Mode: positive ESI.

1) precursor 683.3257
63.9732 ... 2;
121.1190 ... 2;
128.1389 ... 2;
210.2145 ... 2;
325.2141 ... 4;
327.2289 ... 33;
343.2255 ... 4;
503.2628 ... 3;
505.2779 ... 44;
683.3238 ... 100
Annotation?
C32H52NaO14+; most likely C32H52O14 as [M+Na]+. No structure assigned. (p = 0.82). It comes off at 5.5 min.
Peaks:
325.2141 = C20H30NaO2+
327.2289 = C20H32NaO2+
503.2628 = C26H40NaO8+ (C6H12O6 lost)
683.3238 = C32H52NaO14+ (precursor)

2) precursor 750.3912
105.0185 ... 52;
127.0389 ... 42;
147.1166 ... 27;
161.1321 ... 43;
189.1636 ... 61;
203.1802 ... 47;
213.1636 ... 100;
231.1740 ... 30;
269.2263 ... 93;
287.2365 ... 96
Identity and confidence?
Ion formula probably C35H60NO16+. (p = 0.81). It comes off at 5.5 min.
Peaks:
105.0185 = C3H5O4+
127.0389 = C6H7O3+
147.1166 = C11H15+
161.1321 = C12H17+
189.1636 = C14H21+
203.1802 = C15H23+
213.1636 = C16H21+
231.1740 = C16H23O+
269.2263 = C20H29+
287.2365 = C20H31O+
Possible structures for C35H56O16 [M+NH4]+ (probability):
C=CC(C)(CCC=C(C)CCC=C(C)C(O)CC=C(C)COC1OC(CO)C(O)C(O)C1O)OC1OC(COC(=O)CC(=O)O)C(O)C(O)C1O 0.14
something else 0.86

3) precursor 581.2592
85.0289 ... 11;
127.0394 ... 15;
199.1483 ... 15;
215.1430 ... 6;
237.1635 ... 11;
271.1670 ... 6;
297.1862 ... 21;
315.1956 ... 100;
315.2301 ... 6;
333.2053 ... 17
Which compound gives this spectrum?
Small ions: 127.0394 C6H7O3+, 85.0289 C4H5O2+. No formula scored well. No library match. It comes off at 5.6 min.

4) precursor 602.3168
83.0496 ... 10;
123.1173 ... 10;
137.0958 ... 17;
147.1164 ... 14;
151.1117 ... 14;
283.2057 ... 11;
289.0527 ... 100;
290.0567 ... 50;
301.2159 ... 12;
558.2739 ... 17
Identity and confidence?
C29H48NO12+; most likely C29H44O12 as [M+NH4]+. No structure assigned. This scan alone may not settle the call. (p = 0.88). It comes off at 5.6 min.
Peaks:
83.0496 = C5H7O+
123.1173 = C9H15+
137.0958 = C9H13O+
147.1164 = C11H15+
151.1117 = C10H15O+
283.2057 = C20H27O+
290.0567 = C18H10O4+•
301.2159 = C20H29O2+

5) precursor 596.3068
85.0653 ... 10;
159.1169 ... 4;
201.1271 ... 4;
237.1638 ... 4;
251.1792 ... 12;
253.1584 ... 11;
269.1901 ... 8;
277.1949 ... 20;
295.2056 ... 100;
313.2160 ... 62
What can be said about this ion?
C30H46NO11+; most likely C30H42O11 as [M+NH4]+. No structure assigned. (p = 0.85). It comes off at 5.6 min.
Peaks:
85.0653 = C5H9O+
159.1169 = C12H15+
201.1271 = C14H17O+
237.1638 = C18H21+
251.1792 = C19H23+
253.1584 = C18H21O+
269.1901 = C19H25O+
277.1949 = C21H25+
295.2056 = C21H27O+
313.2160 = C21H29O2+

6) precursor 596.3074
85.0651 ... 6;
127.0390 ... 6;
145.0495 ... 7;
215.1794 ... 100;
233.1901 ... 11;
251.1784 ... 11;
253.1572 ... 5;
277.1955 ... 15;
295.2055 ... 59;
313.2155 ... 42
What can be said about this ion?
C30H46NO11+; most likely C30H42O11 as [M+NH4]+. No structure assigned. This scan alone may not settle the call. (p = 0.79). It comes off at 5.6 min.
Peaks:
85.0651 = C5H9O+
127.0390 = C6H7O3+
145.0495 = C6H9O4+
215.1794 = C16H23+
233.1901 = C16H25O+
251.1784 = C19H23+
277.1955 = C21H25+
295.2055 = C21H27O+
313.2155 = C21H29O2+

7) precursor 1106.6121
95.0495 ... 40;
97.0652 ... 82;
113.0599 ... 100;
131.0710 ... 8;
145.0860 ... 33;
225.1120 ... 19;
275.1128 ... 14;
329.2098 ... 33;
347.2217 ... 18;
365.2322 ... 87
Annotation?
Ion formula probably C54H92NO22+. (p = 0.51). It comes off at 5.7 min.
Peaks:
95.0495 = C6H7O+
97.0652 = C6H9O+
113.0599 = C6H9O2+
131.0710 = C6H11O3+
145.0860 = C7H13O3+
225.1120 = C12H17O4+
275.1128 = C12H19O7+
329.2098 = C21H29O3+
347.2217 = C21H31O4+
365.2322 = C21H33O5+

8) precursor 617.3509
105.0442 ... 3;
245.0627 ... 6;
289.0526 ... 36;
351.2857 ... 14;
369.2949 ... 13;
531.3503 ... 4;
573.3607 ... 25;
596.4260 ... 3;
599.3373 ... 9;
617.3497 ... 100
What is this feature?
C29H54NaO12+; most likely C29H54O12 as [M+Na]+. No structure assigned. (p = 0.88). It comes off at 5.7 min.
Peaks:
245.0627 = C8H14NaO7+
289.0526 = C9H14NaO9+
351.2857 = C20H40NaO3+
531.3503 = C26H52NaO9+ (C3H2O3 lost)
573.3607 = C28H54NaO10+ (CO2 lost)
617.3497 = C29H54NaO12+ (precursor)

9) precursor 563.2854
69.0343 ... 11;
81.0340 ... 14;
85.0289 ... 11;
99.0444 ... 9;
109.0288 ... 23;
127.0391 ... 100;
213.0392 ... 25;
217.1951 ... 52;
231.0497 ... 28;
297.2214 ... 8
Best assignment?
Ion formula probably C30H43O10+. (p = 0.84). It comes off at 5.7 min.
Peaks:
69.0343 = C4H5O+
81.0340 = C5H5O+
85.0289 = C4H5O2+
99.0444 = C5H7O2+
109.0288 = C6H5O2+
127.0391 = C6H7O3+
213.0392 = C9H9O6+
217.1951 = C16H25+
231.0497 = C9H11O7+
297.2214 = C21H29O+

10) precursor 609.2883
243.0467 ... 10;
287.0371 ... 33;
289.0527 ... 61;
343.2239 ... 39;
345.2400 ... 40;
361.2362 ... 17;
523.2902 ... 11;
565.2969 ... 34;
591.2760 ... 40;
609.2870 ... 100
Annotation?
C29H46NaO12+; most likely C29H46O12 as [M+Na]+. No structure assigned. (p = 0.84). It comes off at 5.7 min.
Peaks:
243.0467 = C8H12NaO7+
287.0371 = C9H12NaO9+
289.0527 = C9H14NaO9+
343.2239 = C20H32NaO3+
345.2400 = C20H34NaO3+
565.2969 = C28H46NaO10+ (CO2 lost)
591.2760 = C29H44NaO11+ (H2O lost)
609.2870 = C29H46NaO12+ (precursor)

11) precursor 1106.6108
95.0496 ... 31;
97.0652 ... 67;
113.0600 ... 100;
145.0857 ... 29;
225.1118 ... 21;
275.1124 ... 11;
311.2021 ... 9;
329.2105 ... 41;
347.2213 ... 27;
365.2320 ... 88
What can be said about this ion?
Ion formula probably C54H92NO22+. (p = 0.51). It comes off at 5.7 min.
Peaks:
95.0496 = C6H7O+
97.0652 = C6H9O+
113.0600 = C6H9O2+
145.0857 = C7H13O3+
225.1118 = C12H17O4+
275.1124 = C12H19O7+
311.2021 = C21H27O2+
329.2105 = C21H29O3+
347.2213 = C21H31O4+
365.2320 = C21H33O5+

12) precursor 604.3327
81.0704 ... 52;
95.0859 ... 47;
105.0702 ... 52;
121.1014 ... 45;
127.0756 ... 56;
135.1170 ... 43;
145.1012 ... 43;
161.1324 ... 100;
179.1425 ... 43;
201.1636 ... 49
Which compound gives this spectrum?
Ion formula probably C29H50NO12+. (p = 0.60). It comes off at 5.7 min.
Peaks:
81.0704 = C6H9+
95.0859 = C7H11+
105.0702 = C8H9+
121.1014 = C9H13+
127.0756 = C7H11O2+
135.1170 = C10H15+
145.1012 = C11H13+
161.1324 = C12H17+
179.1425 = C12H19O+
201.1636 = C15H21+

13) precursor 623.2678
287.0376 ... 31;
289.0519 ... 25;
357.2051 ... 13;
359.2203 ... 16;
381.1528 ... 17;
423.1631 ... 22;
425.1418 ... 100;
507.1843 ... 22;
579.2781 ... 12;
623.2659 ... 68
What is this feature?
Ion formula probably C29H44NaO13+. (p = 0.84). It comes off at 5.7 min.
Peaks:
287.0376 = C9H12NaO9+
289.0519 = C9H14NaO9+
425.1418 = C18H26NaO10+ (C11H18O3 lost)
507.1843 = C23H32NaO11+ (C6H12O2 lost)
579.2781 = C28H44NaO11+ (CO2 lost)
623.2659 = C29H44NaO13+ (precursor)

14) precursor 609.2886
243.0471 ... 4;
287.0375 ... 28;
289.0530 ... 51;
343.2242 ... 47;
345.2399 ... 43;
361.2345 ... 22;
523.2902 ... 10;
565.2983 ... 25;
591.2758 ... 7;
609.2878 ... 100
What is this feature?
C29H46NaO12+; most likely C29H46O12 as [M+Na]+. No structure assigned. (p = 0.86). It comes off at 5.7 min.
Peaks:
243.0471 = C8H12NaO7+
287.0375 = C9H12NaO9+
289.0530 = C9H14NaO9+
343.2242 = C20H32NaO3+
345.2399 = C20H34NaO3+
361.2345 = C20H34NaO4+
565.2983 = C28H46NaO10+ (CO2 lost)
591.2758 = C29H44NaO11+ (H2O lost)
609.2878 = C29H46NaO12+ (precursor)

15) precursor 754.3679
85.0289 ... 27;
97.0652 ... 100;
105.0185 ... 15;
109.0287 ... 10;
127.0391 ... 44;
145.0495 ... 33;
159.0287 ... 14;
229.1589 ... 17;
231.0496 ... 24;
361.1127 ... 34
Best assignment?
Small ions: 127.0391 C6H7O3+, 109.0287 C6H5O2+, 105.0185 C3H5O4+, 97.0652 C6H9O+, 85.0289 C4H5O2+. Formula candidates: C37H56NO15+ 0.10. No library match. It comes off at 5.8 min.

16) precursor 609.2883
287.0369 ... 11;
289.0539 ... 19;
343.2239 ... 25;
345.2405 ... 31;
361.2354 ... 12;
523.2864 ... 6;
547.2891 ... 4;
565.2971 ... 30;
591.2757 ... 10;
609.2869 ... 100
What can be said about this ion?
C29H46NaO12+; most likely C29H46O12 as [M+Na]+. No structure assigned. (p = 0.87). It comes off at 5.8 min.
Peaks:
287.0369 = C9H12NaO9+
289.0539 = C9H14NaO9+
343.2239 = C20H32NaO3+
345.2405 = C20H34NaO3+
361.2354 = C20H34NaO4+
523.2864 = C26H44NaO9+ (C3H2O3 lost)
547.2891 = C28H44NaO9+ (CH2O3 lost)
565.2971 = C28H46NaO10+ (CO2 lost)
591.2757 = C29H44NaO11+ (H2O lost)
609.2869 = C29H46NaO12+ (precursor)

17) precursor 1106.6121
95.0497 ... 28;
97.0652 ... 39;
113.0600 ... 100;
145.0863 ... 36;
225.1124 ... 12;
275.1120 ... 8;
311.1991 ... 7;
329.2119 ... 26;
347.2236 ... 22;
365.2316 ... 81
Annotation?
Ion formula probably C54H92NO22+. (p = 0.51). It comes off at 5.8 min.
Peaks:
95.0497 = C6H7O+
97.0652 = C6H9O+
113.0600 = C6H9O2+
145.0863 = C7H13O3+
225.1124 = C12H17O4+
275.1120 = C12H19O7+
329.2119 = C21H29O3+
347.2236 = C21H31O4+
365.2316 = C21H33O5+

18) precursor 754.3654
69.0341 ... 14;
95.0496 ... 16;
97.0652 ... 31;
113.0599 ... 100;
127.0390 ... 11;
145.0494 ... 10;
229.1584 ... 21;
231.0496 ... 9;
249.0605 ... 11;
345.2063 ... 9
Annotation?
Small ions: 113.0599 C6H9O2+, 97.0652 C6H9O+, 95.0496 C6H7O+, 69.0341 C4H5O+. Formula candidates: C37H56NO15+ 0.49. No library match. It comes off at 5.8 min.

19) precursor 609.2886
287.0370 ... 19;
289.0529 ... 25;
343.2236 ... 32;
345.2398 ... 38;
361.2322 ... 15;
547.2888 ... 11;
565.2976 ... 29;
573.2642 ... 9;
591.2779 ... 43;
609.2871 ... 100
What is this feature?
C29H46NaO12+; most likely C29H46O12 as [M+Na]+. No structure assigned. (p = 0.84). It comes off at 5.9 min.
Peaks:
287.0370 = C9H12NaO9+
289.0529 = C9H14NaO9+
343.2236 = C20H32NaO3+
345.2398 = C20H34NaO3+
547.2888 = C28H44NaO9+ (CH2O3 lost)
565.2976 = C28H46NaO10+ (CO2 lost)
591.2779 = C29H44NaO11+ (H2O lost)
609.2871 = C29H46NaO12+ (precursor)

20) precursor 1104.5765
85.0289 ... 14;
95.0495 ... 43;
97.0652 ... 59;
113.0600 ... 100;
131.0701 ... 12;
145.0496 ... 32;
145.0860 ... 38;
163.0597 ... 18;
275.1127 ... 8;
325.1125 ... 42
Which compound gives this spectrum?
C54H88NO22+; most likely C54H84O22 as [M+NH4]+. No structure assigned. What was isolated is the M+2 isotope of that ion. (p = 0.81). It comes off at 5.9 min.

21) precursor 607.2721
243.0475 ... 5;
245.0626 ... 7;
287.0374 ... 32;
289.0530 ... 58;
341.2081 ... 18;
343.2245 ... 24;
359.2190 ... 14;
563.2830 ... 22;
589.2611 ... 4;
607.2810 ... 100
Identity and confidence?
Neutral losses: CO2 to 563.2830. Formula candidates: C29H44NaO12+ 0.36. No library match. It comes off at 6.0 min.

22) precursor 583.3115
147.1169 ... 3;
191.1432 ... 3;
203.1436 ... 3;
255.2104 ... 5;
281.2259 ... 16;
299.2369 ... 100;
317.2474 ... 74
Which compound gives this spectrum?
C30H47O11+; most likely C30H46O11 as [M+H]+. No structure assigned. (p = 0.86). It comes off at 6.0 min.
Peaks:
255.2104 = C19H27+
281.2259 = C21H29+
299.2369 = C21H31O+
317.2474 = C21H33O2+

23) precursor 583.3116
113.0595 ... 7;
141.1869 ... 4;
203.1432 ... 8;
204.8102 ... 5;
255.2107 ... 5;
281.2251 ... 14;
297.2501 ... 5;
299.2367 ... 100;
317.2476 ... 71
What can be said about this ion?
C30H47O11+; most likely C30H46O11 as [M+H]+. No structure assigned. (p = 0.86). It comes off at 6.0 min.
Peaks:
113.0595 = C6H9O2+
203.1432 = C14H19O+
255.2107 = C19H27+
299.2367 = C21H31O+
317.2476 = C21H33O2+

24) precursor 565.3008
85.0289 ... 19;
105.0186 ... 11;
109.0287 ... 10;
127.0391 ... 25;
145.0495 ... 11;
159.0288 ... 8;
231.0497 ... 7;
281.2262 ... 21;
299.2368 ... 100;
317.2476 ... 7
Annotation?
C30H45O10+; most likely C30H44O10 as [M+H]+. No structure assigned. Likely class: Steroids and steroid derivatives. (p = 0.88). It comes off at 6.1 min.
Peaks:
85.0289 = C4H5O2+
105.0186 = C3H5O4+
109.0287 = C6H5O2+
127.0391 = C6H7O3+
145.0495 = C6H9O4+
159.0288 = C6H7O5+
231.0497 = C9H11O7+
281.2262 = C21H29+
299.2368 = C21H31O+
317.2476 = C21H33O2+
Possible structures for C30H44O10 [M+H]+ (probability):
CC(=O)C1CCC2C3CC=C4CC(OC5OC(COC(=O)CC(=O)O)C(O)C(O)C5O)CCC4(C)C3CCC12C (in silico) 0.19
something else 0.81

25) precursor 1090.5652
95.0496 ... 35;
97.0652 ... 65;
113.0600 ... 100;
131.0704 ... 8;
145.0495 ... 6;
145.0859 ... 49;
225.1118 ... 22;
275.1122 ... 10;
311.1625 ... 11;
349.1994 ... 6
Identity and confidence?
Small ions: 131.0704 C6H11O3+, 113.0600 C6H9O2+, 97.0652 C6H9O+, 95.0496 C6H7O+. No formula scored well. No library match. It comes off at 6.1 min.

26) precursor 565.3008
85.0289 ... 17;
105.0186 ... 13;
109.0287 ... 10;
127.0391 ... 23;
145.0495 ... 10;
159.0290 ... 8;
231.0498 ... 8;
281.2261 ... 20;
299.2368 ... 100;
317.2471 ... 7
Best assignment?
C30H45O10+; most likely C30H44O10 as [M+H]+. No structure assigned. (p = 0.88). It comes off at 6.1 min.
Peaks:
85.0289 = C4H5O2+
105.0186 = C3H5O4+
109.0287 = C6H5O2+
127.0391 = C6H7O3+
145.0495 = C6H9O4+
159.0290 = C6H7O5+
231.0498 = C9H11O7+
281.2261 = C21H29+
299.2368 = C21H31O+
317.2471 = C21H33O2+
Possible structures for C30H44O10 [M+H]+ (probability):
CC(=O)C1CCC2C3CC=C4CC(OC5OC(COC(=O)CC(=O)O)C(O)C(O)C5O)CCC4(C)C3CCC12C (in silico) 0.19
something else 0.81

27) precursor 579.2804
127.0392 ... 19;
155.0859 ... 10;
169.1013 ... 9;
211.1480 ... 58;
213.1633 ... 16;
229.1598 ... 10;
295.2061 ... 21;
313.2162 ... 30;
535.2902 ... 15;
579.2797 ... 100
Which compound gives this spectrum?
C30H43O11+; most likely C30H42O11 as [M+H]+. No structure assigned. (p = 0.75). It comes off at 6.1 min.
Peaks:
127.0392 = C6H7O3+
155.0859 = C12H11+
169.1013 = C13H13+
211.1480 = C16H19+
213.1633 = C16H21+
229.1598 = C16H21O+
295.2061 = C21H27O+
313.2162 = C21H29O2+
535.2902 = C29H43O9+ (CO2 lost)
579.2797 = C30H43O11+ (precursor)

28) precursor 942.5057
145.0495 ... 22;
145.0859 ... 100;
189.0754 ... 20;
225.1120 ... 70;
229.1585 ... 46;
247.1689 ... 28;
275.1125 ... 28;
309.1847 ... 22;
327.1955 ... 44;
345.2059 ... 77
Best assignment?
C47H76NO18+; most likely C47H72O18 as [M+NH4]+. No structure assigned. (p = 0.83). It comes off at 6.1 min.
Peaks:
145.0495 = C6H9O4+
145.0859 = C7H13O3+
189.0754 = C8H13O5+
225.1120 = C12H17O4+
229.1585 = C16H21O+
247.1689 = C16H23O2+
275.1125 = C12H19O7+
309.1847 = C21H25O2+
327.1955 = C21H27O3+
345.2059 = C21H29O4+
Possible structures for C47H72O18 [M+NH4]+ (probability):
COC1CC(OC2CC3=CCC4C(=O)C(c5ccoc5C)CCC4C3(C)CC2O)OC(C)C1OC1CC(OC)C(OC2CC(OC)C(OC3OC(CO)C(O)C(O)C3O)C(C)O2)C(C)O1 0.15
COC1CC(OC2CC3=CCC4C(=O)C(C)(c5ccoc5C)CCC4C3(C)CC2O)OC(C)C1OC1CC(O)C(OC2CC(OC)C(OC3OC(CO)C(O)C(O)C3O)C(C)O2)C(C)O1 0.08
something else 0.77

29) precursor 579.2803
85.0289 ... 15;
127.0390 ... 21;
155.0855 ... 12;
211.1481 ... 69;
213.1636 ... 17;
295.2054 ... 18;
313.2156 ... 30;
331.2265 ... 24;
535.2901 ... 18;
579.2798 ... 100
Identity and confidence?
C30H43O11+; most likely C30H42O11 as [M+H]+. No structure assigned. Likely class: Steroids and steroid derivatives. (p = 0.75). It comes off at 6.1 min.
Peaks:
85.0289 = C4H5O2+
127.0390 = C6H7O3+
155.0855 = C12H11+
211.1481 = C16H19+
213.1636 = C16H21+
295.2054 = C21H27O+
313.2156 = C21H29O2+
331.2265 = C21H31O3+
535.2901 = C29H43O9+ (CO2 lost)
579.2798 = C30H43O11+ (precursor)

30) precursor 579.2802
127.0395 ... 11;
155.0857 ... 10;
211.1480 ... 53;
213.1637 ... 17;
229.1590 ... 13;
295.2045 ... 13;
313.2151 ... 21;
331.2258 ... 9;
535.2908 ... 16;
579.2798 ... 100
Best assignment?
C30H43O11+; most likely C30H42O11 as [M+H]+. No structure assigned. (p = 0.76). It comes off at 6.1 min.
Peaks:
127.0395 = C6H7O3+
155.0857 = C12H11+
211.1480 = C16H19+
213.1637 = C16H21+
229.1590 = C16H21O+
295.2045 = C21H27O+
313.2151 = C21H29O2+
331.2258 = C21H31O3+
535.2908 = C29H43O9+ (CO2 lost)
579.2798 = C30H43O11+ (precursor)

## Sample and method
Organism: Pachypodium succulentum
Mass spectrometer: Orbitrap Fusion
Study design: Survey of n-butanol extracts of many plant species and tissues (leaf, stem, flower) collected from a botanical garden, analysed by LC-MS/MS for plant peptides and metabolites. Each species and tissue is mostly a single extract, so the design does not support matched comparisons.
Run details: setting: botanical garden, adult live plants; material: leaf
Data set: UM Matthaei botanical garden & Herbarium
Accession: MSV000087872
